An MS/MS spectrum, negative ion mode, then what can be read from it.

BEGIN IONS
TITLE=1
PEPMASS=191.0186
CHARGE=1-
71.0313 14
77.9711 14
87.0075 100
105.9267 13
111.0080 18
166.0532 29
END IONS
The ion is C6H7O7-. This scan alone may not settle the call. Elutes at 1502 s. Energy setting: 35.

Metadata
Sample origin: Mus musculus
MS platform: Thermo Q Exactive Orbitrap
This injection: material: fetal brain; time: embryonic day 18; health: diabetic pregnancy (hyperglycemic); genotype: Akita diabetic dam; treatment: 13C-glucose infusion of dam for 3 hours
Data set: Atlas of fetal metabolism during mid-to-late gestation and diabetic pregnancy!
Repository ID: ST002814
